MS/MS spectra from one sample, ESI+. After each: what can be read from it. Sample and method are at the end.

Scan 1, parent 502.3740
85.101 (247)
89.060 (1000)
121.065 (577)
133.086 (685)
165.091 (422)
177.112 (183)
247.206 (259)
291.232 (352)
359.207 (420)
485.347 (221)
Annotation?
[M+NH4]+ of C27H48O7; a weak lead is CCCCCCCCCc1ccc(OCCOCCOCCOCCOCCOCCO)cc1 or something close to it. Confidence 0.51. RT = 10.7 min.
Assigned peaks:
85.101 C6H13+
121.065 C8H9O+
165.091 C10H13O2+
247.206 C17H27O+
359.207 C18H31O7+
485.347 C27H49O7+
Possible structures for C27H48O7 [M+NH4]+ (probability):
CCCCCCC(C)(C)c1ccc(OCCOCCOCCOCCOCCOCCO)cc1 21%
CCCCCCCCCc1ccc(OCCOCCOCCOCCOCCOCCO)cc1 14%
something else 65%

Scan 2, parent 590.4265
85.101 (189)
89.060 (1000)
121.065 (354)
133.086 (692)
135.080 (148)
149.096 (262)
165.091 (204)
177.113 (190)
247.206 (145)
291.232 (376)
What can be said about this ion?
[M+NH4]+ of C31H56O9; a weak lead is CCCCCCCCCc1ccc(OCCOCCOCCOCCOCCOCCOCCOCCO)cc1 or something close to it. Class: Phenol ethers. Confidence 0.52. RT = 10.7 min.
Assigned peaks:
85.101 C6H13+
121.065 C8H9O+
135.080 C9H11O+
149.096 C10H13O+
165.091 C10H13O2+
247.206 C17H27O+
291.232 C19H31O2+
Possible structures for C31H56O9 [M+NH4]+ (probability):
CCCCCCCCCc1ccc(OCCOCCOCCOCCOCCOCCOCCOCCO)cc1 30%
CCCCCCC(C)(C)c1ccc(OCCOCCOCCOCCOCCOCCOCCOCCO)cc1 20%
something else 50%

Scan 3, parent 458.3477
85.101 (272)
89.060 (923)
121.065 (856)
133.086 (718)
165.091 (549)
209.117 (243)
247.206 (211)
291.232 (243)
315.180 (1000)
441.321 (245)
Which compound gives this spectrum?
[M+NH4]+ of C25H44O6; a weak lead is CCCCCCCCCc1ccc(OCCOCCOCCOCCOCCO)cc1 or something close to it. Confidence 0.51. RT = 10.7 min.
Assigned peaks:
85.101 C6H13+
121.065 C8H9O+
165.091 C10H13O2+
209.117 C12H17O3+
247.206 C17H27O+
315.180 C16H27O6+
441.321 C25H45O6+
Possible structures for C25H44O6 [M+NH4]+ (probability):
CCCCCCC(C)(C)c1ccc(OCCOCCOCCOCCOCCO)cc1 28%
CCCCCCCCCc1ccc(OCCOCCOCCOCCOCCO)cc1 14%
something else 58%

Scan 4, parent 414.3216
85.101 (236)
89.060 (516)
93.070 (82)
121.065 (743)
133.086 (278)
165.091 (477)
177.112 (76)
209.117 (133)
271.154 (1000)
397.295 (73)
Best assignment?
Likely formula C23H40O5 ([M+NH4]+, ion C23H44NO5+). Confidence 1.00. RT = 10.7 min.
Assigned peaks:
85.101 C6H13+
93.070 C7H9+
121.065 C8H9O+
165.091 C10H13O2+
209.117 C12H17O3+
271.154 C14H23O5+
397.295 C23H41O5+
Possible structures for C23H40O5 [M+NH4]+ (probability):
CCCCCCC(C)(C)c1ccc(OCCOCCOCCOCCO)cc1 30%
something else 70%

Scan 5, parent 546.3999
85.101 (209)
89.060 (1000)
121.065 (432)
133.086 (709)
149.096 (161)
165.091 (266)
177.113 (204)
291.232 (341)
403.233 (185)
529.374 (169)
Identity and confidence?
[M+NH4]+ of C29H52O8; a weak lead is CCCCCCCCCc1ccc(OCCOCCOCCOCCOCCOCCOCCO)cc1 or something close to it. Class: Benzene and substituted derivatives. Confidence 0.52. RT = 10.7 min.
Assigned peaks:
85.101 C6H13+
121.065 C8H9O+
149.096 C10H13O+
165.091 C10H13O2+
291.232 C19H31O2+
403.233 C20H35O8+
529.374 C29H53O8+
Possible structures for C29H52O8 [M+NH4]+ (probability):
CCCCCCCCCc1ccc(OCCOCCOCCOCCOCCOCCOCCO)cc1 22%
CCCCCCC(C)(C)c1ccc(OCCOCCOCCOCCOCCOCCOCCO)cc1 18%
something else 60%

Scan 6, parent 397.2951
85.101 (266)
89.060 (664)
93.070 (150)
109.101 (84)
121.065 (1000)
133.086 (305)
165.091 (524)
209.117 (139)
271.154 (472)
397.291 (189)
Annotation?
[M+H]+ of C23H40O5; a weak lead is nonoxynol 4, CCCCCCCCCc1ccc(OCCOCCOCCOCCO)cc1 or something close to it. Confidence 0.51. RT = 10.7 min.
Assigned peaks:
85.101 C6H13+
93.070 C7H9+
109.101 C8H13+
121.065 C8H9O+
165.091 C10H13O2+
209.117 C12H17O3+
271.154 C14H23O5+
397.291 C23H41O5+ (precursor)
Possible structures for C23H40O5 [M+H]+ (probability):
CCCCCCC(C)(C)c1ccc(OCCOCCOCCOCCO)cc1 25%
nonoxynol 4, CCCCCCCCCc1ccc(OCCOCCOCCOCCO)cc1 19%
something else 56%

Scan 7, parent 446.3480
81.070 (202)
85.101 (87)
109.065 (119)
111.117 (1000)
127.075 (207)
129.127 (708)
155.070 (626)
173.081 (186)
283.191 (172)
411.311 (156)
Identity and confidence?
Likely formula C24H44O6 ([M+NH4]+, ion C24H48NO6+). Confidence 0.86. RT = 10.8 min.
Assigned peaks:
81.070 C6H9+
85.101 C6H13+
109.065 C7H9O+
111.117 C8H15+
127.075 C7H11O2+
129.127 C8H17O+
155.070 C8H11O3+
173.081 C8H13O4+
411.311 C24H43O5+

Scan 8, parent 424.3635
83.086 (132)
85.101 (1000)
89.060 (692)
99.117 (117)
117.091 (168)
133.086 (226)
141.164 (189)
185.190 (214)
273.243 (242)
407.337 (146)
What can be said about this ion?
[M+NH4]+ of C22H46O6; a weak lead is Laureth-5, CCCCCCCCCCCCOCCOCCOCCOCCOCCO or something close to it. Class: Organooxygen compounds. Confidence 0.69. RT = 10.8 min.
Assigned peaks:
83.086 C6H11+
85.101 C6H13+
99.117 C7H15+
117.091 C6H13O2+
141.164 C10H21+
185.190 C12H25O+
407.337 C22H47O6+

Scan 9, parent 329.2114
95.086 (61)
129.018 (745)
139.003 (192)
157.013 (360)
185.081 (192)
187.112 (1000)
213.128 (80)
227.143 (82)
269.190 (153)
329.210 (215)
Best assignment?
[M+H]+ of C21H28O3; a weak lead is methyl 7-oxodehydroabietate, COC(=O)C1(C)CCCC2(C)c3ccc(C(C)C)cc3C(=O)CC12 or something close to it. Much of the strong signal is not assigned to this ion. RT = 10.8 min

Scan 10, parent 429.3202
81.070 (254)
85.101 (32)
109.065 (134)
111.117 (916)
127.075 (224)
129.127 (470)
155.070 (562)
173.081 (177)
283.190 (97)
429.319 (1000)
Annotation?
Best ion formula, uncertain: C24H45O6+. This ion alone may not settle the call. Confidence 0.74. RT = 10.8 min.
Assigned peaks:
81.070 C6H9+
109.065 C7H9O+
111.117 C8H15+
127.075 C7H11O2+
129.127 C8H17O+
155.070 C8H11O3+
173.081 C8H13O4+
283.190 C16H27O4+
429.319 C24H45O6+ (precursor)

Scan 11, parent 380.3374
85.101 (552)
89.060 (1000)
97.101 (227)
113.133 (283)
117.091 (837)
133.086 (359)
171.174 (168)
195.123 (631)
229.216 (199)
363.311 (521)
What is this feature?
Likely 3,6,9,12-Tetraoxatetracosan-1-ol, CCCCCCCCCCCCOCCOCCOCCOCCO or a close isomer (C20H42O5, [M+NH4]+). Confidence 0.78. RT = 10.9 min.
Assigned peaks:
85.101 C6H13+
97.101 C7H13+
113.133 C8H17+
117.091 C6H13O2+
171.174 C11H23O+
195.123 C8H19O5+
363.311 C20H43O5+
Possible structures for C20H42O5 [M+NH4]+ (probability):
3,6,9,12-Tetraoxatetracosan-1-ol, CCCCCCCCCCCCOCCOCCOCCOCCO 42%
CCCCCCCCOCC(C)OCC(C)OCC(C)OCC(C)O 5%
something else 53%

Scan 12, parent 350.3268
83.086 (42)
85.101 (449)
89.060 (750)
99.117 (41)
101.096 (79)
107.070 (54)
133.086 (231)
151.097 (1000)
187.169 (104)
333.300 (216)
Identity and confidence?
[M+NH4]+ of C19H40O4; a weak lead is 2-[2-(2-tridecoxyethoxy)ethoxy]ethanol, CCCCCCCCCCCCCOCCOCCOCCO or something close to it. Confidence 0.56. RT = 10.9 min.
Assigned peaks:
83.086 C6H11+
85.101 C6H13+
99.117 C7H15+
101.096 C6H13O+
107.070 C4H11O3+
151.097 C6H15O4+
187.169 C11H23O2+
333.300 C19H41O4+
Possible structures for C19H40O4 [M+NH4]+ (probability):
2-[2-(2-tridecoxyethoxy)ethoxy]ethanol, CCCCCCCCCCCCCOCCOCCOCCO 56%
something else 44%

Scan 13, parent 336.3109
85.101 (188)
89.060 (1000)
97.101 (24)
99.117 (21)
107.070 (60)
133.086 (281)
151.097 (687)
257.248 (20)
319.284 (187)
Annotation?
Likely Triethylene Glycol Monododecyl Ether, CCCCCCCCCCCCOCCOCCOCCO or a close isomer (C18H38O4, [M+NH4]+). Confidence 0.72. RT = 10.9 min.
Assigned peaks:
85.101 C6H13+
107.070 C4H11O3+
151.097 C6H15O4+
319.284 C18H39O4+
Possible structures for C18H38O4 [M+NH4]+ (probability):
Triethylene Glycol Monododecyl Ether, CCCCCCCCCCCCOCCOCCOCCO 72%
2-[2-[2-(10-methylundecoxy)ethoxy]ethoxy]ethanol, CC(C)CCCCCCCCCOCCOCCOCCO 6%
2-[2-[2-(3-methylundecoxy)ethoxy]ethoxy]ethanol, CCCCCCCCC(C)CCOCCOCCOCCO 5%
2-[2-[2-(9-methylundecoxy)ethoxy]ethoxy]ethanol, CCC(C)CCCCCCCCOCCOCCOCCO 4%
2-[2-[2-(5-methylundecoxy)ethoxy]ethoxy]ethanol, CCCCCCC(C)CCCCOCCOCCOCCO 3%
something else 10%

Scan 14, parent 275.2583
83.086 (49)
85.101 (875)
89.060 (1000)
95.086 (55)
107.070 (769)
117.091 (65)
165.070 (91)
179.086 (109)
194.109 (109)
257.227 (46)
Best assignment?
Likely 2-(2-dodecoxyethoxy)ethanol, CCCCCCCCCCCCOCCOCCO or a close isomer (C16H34O3, [M+H]+). Class: Organooxygen compounds. Confidence 0.72. RT = 10.9 min.
Assigned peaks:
83.086 C6H11+
85.101 C6H13+
95.086 C7H11+
107.070 C4H11O3+
117.091 C6H13O2+
Possible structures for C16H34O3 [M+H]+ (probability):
2-(2-dodecoxyethoxy)ethanol, CCCCCCCCCCCCOCCOCCO 72%
something else 28%

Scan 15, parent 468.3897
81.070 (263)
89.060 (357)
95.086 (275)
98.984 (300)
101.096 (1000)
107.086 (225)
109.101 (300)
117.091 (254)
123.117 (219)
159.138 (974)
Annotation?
[M+NH4]+ of C24H50O7; a weak lead is Hexaethylene glycol monododecyl ether, CCCCCCCCCCCCOCCOCCOCCOCCOCCOCCO or something close to it. A better scan would help confirm this. Confidence 0.59. RT = 11.0 min.
Assigned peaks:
81.070 C6H9+
95.086 C7H11+
101.096 C6H13O+
107.086 C8H11+
109.101 C8H13+
117.091 C6H13O2+
123.117 C9H15+
159.138 C9H19O2+
Possible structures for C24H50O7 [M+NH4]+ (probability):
Hexaethylene glycol monododecyl ether, CCCCCCCCCCCCOCCOCCOCCOCCOCCOCCO 59%
something else 41%

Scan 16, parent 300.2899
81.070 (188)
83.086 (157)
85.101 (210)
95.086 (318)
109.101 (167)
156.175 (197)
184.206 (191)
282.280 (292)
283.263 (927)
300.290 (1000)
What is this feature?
Likely Palmitoylethanolamide, CCCCCCCCCCCCCCCC(=O)NCCO or a close isomer (C18H37NO2, [M+H]+). Confidence 0.73. RT = 11.0 min.
Assigned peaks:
81.070 C6H9+
83.086 C6H11+
85.101 C6H13+
95.086 C7H11+
109.101 C8H13+
156.175 C10H22N+
184.206 C12H26N+
282.280 C18H36NO+
283.263 C18H35O2+
300.290 C18H38NO2+ (precursor)
Possible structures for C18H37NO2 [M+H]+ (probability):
Palmitoylethanolamide, CCCCCCCCCCCCCCCC(=O)NCCO 73%
2-aminoethyl hexadecanoate, CCCCCCCCCCCCCCCC(=O)OCCN 4%
something else 23%

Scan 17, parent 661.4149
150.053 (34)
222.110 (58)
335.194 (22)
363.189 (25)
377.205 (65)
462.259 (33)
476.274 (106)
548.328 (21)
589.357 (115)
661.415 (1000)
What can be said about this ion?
Likely formula C33H58N4O8 ([M+Na]+, ion C33H58N4NaO8+). Class: Peptidomimetics. Confidence 0.83. RT = 11.0 min.
Assigned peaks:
150.053 C6H9NNaO2+
222.110 C10H17NNaO3+
363.189 C17H28N2NaO5+
377.205 C18H30N2NaO5+
476.274 C23H39N3NaO6+
589.357 C29H50N4NaO7+
661.415 C33H58N4NaO8+ (precursor)
Possible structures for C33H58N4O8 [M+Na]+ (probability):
Sporidesmolide-I, CC(C)CC1N=C(O)C(C(C)C)N=C(O)C(C(C)C)OC(=O)C(CC(C)C)N(C)C(=O)C(C(C)C)N=C(O)C(C(C)C)OC1=O 15%
CC(C)CC1NC(=O)C(C(C)C)NC(=O)CC(C)COC(=O)C(CC(C)C)N(C)C(=O)C(C(C)C)NC(=O)C(C(C)C)OC1=O 14%
something else 71%

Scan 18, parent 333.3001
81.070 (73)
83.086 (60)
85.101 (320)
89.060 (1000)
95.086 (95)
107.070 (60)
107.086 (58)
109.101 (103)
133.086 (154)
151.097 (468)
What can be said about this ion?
[M+H]+ of C19H40O4; a weak lead is 2-[2-(2-tridecoxyethoxy)ethoxy]ethanol, CCCCCCCCCCCCCOCCOCCOCCO or something close to it. Confidence 0.51. RT = 11.0 min.
Assigned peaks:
81.070 C6H9+
83.086 C6H11+
85.101 C6H13+
95.086 C7H11+
107.070 C4H11O3+
107.086 C8H11+
109.101 C8H13+
151.097 C6H15O4+
Possible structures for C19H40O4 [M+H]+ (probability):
2-[2-(2-tridecoxyethoxy)ethoxy]ethanol, CCCCCCCCCCCCCOCCOCCOCCO 18%
something else 82%

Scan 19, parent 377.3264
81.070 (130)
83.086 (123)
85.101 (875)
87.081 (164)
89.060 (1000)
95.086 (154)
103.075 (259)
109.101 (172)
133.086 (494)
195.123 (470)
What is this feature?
[M+H]+ of C21H44O5; a weak lead is 2-[2-[2-(2-tridecoxyethoxy)ethoxy]ethoxy]ethanol, CCCCCCCCCCCCCOCCOCCOCCOCCO or something close to it. Confidence 0.58. RT = 11.0 min.
Assigned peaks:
81.070 C6H9+
83.086 C6H11+
85.101 C6H13+
87.081 C5H11O+
95.086 C7H11+
103.075 C5H11O2+
109.101 C8H13+
195.123 C8H19O5+
Possible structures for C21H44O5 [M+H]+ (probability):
2-[2-[2-(2-tridecoxyethoxy)ethoxy]ethoxy]ethanol, CCCCCCCCCCCCCOCCOCCOCCOCCO 58%
something else 42%

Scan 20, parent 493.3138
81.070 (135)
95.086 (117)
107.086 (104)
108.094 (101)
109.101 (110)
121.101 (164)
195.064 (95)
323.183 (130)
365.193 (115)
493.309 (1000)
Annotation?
Small ions: 109.101 C8H13+, 107.086 C8H11+, 95.086 C7H11+, 81.070 C6H9+. Tentative formulas, best first: C26H46NaO7+ (96% of fragment height). RT = 11.1 min

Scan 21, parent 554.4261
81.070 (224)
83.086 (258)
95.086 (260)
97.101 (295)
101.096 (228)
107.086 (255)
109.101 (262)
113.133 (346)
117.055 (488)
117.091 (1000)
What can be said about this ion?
Likely formula C28H56O9 ([M+NH4]+, ion C28H60NO9+). Confidence 0.82. RT = 11.1 min.
Assigned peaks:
81.070 C6H9+
83.086 C6H11+
95.086 C7H11+
97.101 C7H13+
101.096 C6H13O+
107.086 C8H11+
109.101 C8H13+
113.133 C8H17+
117.055 C5H9O3+
117.091 C6H13O2+

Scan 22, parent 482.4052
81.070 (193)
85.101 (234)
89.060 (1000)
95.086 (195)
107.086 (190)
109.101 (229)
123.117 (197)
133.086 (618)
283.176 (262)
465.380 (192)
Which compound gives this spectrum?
Likely formula C25H52O7 ([M+NH4]+, ion C25H56NO7+). A better scan would help confirm this. Confidence 0.91. RT = 11.2 min.
Assigned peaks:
81.070 C6H9+
85.101 C6H13+
95.086 C7H11+
107.086 C8H11+
109.101 C8H13+
123.117 C9H15+
283.176 C12H27O7+
465.380 C25H53O7+
Possible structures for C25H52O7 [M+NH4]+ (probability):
CCCCCCCCCCCCCOCCOCCOCCOCCOCCOCCO 30%
CC(C)CCCCCCCCCCOCCOCCOCCOCCOCCOCCO 11%
something else 59%

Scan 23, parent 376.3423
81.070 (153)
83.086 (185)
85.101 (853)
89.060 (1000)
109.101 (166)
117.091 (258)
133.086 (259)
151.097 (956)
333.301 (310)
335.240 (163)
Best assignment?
Best ion formula, uncertain: C21H46NO4+. Confidence 0.82. RT = 11.2 min.
Assigned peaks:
81.070 C6H9+
83.086 C6H11+
85.101 C6H13+
109.101 C8H13+
117.091 C6H13O2+
151.097 C6H15O4+

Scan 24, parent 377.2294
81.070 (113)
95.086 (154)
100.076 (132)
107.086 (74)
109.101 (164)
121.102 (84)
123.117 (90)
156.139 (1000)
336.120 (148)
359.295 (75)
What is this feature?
Small ions: 156.139 C9H18NO+, 123.117 C9H15+, 109.101 C8H13+, 107.086 C8H11+, 100.076 C5H10NO+, 95.086 C7H11+, 81.070 C6H9+. RT = 11.2 min

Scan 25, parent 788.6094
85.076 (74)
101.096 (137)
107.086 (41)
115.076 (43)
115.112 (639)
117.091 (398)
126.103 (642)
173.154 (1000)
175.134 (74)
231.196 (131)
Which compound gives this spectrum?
Likely formula C40H82O13 ([M+NH4]+, ion C40H86NO13+). Class: Organooxygen compounds. Confidence 0.85. RT = 11.3 min.
Assigned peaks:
101.096 C6H13O+
107.086 C8H11+
115.076 C6H11O2+
115.112 C7H15O+
117.091 C6H13O2+
173.154 C10H21O2+
175.134 C9H19O3+
231.196 C13H27O3+
Possible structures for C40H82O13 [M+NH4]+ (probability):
CCCCOCC(C)OCC(C)OCC(C)OCC(C)OCC(C)OCC(C)OCC(C)OCC(C)OCC(C)OCC(C)OCC(C)OCC(C)O 49%
CCCCOC(C)COC(C)COC(C)COC(C)COC(C)COC(C)COC(C)COC(C)COC(C)COC(C)COC(C)COC(C)CO 15%
something else 36%

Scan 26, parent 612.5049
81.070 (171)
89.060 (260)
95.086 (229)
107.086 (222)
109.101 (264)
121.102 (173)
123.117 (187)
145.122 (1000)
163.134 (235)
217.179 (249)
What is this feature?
Likely formula C32H66O9 ([M+NH4]+, ion C32H70NO9+). Confidence 0.77. RT = 11.3 min.
Assigned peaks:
81.070 C6H9+
95.086 C7H11+
107.086 C8H11+
109.101 C8H13+
123.117 C9H15+
145.122 C8H17O2+
163.134 C8H19O3+
217.179 C12H25O3+
Possible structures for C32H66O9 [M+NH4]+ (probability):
CCC(O)COC(CC)COC(CC)COC(CC)COC(CC)COC(CC)COC(CC)COC(CC)CO 14%
OCCCCOCCCCOCCCCOCCCCOCCCCOCCCCOCCCCOCCCCO 13%
something else 73%

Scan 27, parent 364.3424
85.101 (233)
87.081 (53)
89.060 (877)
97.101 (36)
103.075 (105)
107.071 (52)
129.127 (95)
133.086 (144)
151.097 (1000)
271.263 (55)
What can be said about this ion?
[M+NH4]+ of C20H42O4; a weak lead is 2-[2-(2-tetradecoxyethoxy)ethoxy]ethanol, CCCCCCCCCCCCCCOCCOCCOCCO or something close to it. Class: Organooxygen compounds. Confidence 0.53. RT = 11.3 min.
Assigned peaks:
85.101 C6H13+
87.081 C5H11O+
103.075 C5H11O2+
107.071 C4H11O3+
129.127 C8H17O+
151.097 C6H15O4+
271.263 C17H35O2+
Possible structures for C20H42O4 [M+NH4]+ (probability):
2-[2-(2-tetradecoxyethoxy)ethoxy]ethanol, CCCCCCCCCCCCCCOCCOCCOCCO 44%
something else 56%

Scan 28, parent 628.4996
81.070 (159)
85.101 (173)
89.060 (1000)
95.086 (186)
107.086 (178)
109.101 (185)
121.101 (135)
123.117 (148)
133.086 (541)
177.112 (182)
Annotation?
Likely formula C32H66O10 ([M+NH4]+, ion C32H70NO10+). Class: Organooxygen compounds. A better scan would help confirm this. Confidence 0.92. RT = 11.3 min.
Assigned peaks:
81.070 C6H9+
85.101 C6H13+
89.060 C4H9O2+
95.086 C7H11+
107.086 C8H11+
109.101 C8H13+
123.117 C9H15+
133.086 C6H13O3+
177.112 C8H17O4+
Possible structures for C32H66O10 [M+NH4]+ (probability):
CCCCCCCCCCCCCCOCCOCCOCCOCCOCCOCCOCCOCCOCCO 45%
something else 55%

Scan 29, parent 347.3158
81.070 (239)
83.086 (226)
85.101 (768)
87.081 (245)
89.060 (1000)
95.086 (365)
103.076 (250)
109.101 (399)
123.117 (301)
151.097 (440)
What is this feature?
Best ion formula, uncertain: C20H43O4+. A better scan would help confirm this. Confidence 0.76. RT = 11.3 min.
Assigned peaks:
81.070 C6H9+
83.086 C6H11+
85.101 C6H13+
87.081 C5H11O+
95.086 C7H11+
103.076 C5H11O2+
109.101 C8H13+
123.117 C9H15+
151.097 C6H15O4+
Possible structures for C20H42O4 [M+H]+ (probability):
1-O-(2R-methoxy-hexadecyl)-glycerol, CCCCCCCCCCCCCCC(COCC(O)CO)OC 8%
icosane-1,2,3,4-tetrol, CCCCCCCCCCCCCCCCC(O)C(O)C(O)CO 4%
1-[2-(2-hydroxyethoxy)ethoxy]hexadecan-2-ol, CCCCCCCCCCCCCCC(O)COCCOCCO 3%
3-(1-methoxyhexadecoxy)propane-1,2-diol, CCCCCCCCCCCCCCCC(OC)OCC(O)CO 3%
something else 82%

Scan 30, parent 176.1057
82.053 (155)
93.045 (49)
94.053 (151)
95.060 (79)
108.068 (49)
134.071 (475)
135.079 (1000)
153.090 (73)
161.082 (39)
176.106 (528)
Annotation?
Small ions: 134.071 C7H8N3+. RT = 11.4 min

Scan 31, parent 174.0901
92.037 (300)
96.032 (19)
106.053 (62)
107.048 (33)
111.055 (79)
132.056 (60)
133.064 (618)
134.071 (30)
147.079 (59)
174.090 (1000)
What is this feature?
Small ions: 132.056 C7H6N3+. RT = 11.4 min

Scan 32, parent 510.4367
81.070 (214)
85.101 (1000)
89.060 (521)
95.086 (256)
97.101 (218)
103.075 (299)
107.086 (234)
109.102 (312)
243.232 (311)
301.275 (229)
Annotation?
Likely formula C27H56O7 ([M+NH4]+, ion C27H60NO7+). A better scan would help confirm this. Confidence 0.93. RT = 11.4 min.
Assigned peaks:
81.070 C6H9+
85.101 C6H13+
95.086 C7H11+
97.101 C7H13+
103.075 C5H11O2+
107.086 C8H11+
109.102 C8H13+
243.232 C15H31O2+
Possible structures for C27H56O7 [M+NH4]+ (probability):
CCCCCCCCCCCCCCCOCCOCCOCCOCCOCCOCCO 45%
something else 55%

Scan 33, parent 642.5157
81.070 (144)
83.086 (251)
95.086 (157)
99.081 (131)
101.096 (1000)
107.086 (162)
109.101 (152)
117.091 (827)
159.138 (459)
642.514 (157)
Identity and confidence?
Likely formula C33H68O10 ([M+NH4]+, ion C33H72NO10+). Confidence 0.76. RT = 11.4 min.
Assigned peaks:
81.070 C6H9+
83.086 C6H11+
95.086 C7H11+
99.081 C6H11O+
101.096 C6H13O+
107.086 C8H11+
109.101 C8H13+
117.091 C6H13O2+
159.138 C9H19O2+
642.514 C33H72NO10+ (precursor)

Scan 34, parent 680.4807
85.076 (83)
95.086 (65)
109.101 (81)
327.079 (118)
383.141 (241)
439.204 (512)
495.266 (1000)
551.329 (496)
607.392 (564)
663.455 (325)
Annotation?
[M+NH4]+ of C42H63O4P, probably Tris(2,4-di-tert-butylphenyl)phosphate, CC(C)(C)c1ccc(OP(=O)(Oc2ccc(C(C)(C)C)cc2C(C)(C)C)Oc2ccc(C(C)(C)C)cc2C(C)(C)C)c(C(C)(C)C)c1. Class: Organic phosphoric acids and derivatives. Confidence 0.81. RT = 11.4 min.
Assigned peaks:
95.086 C7H11+
109.101 C8H13+
327.079 C18H16O4P+
383.141 C22H24O4P+
439.204 C26H32O4P+
495.266 C30H40O4P+
551.329 C34H48O4P+
607.392 C38H56O4P+
663.455 C42H64O4P+
Possible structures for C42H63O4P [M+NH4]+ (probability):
Tris(2,4-di-tert-butylphenyl)phosphate, CC(C)(C)c1ccc(OP(=O)(Oc2ccc(C(C)(C)C)cc2C(C)(C)C)Oc2ccc(C(C)(C)C)cc2C(C)(C)C)c(C(C)(C)C)c1 81%
something else 19%

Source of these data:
Source given for the study: environmental samples
Mass spectrometer: Q Exactive
Material: aerosol filter extract
Project: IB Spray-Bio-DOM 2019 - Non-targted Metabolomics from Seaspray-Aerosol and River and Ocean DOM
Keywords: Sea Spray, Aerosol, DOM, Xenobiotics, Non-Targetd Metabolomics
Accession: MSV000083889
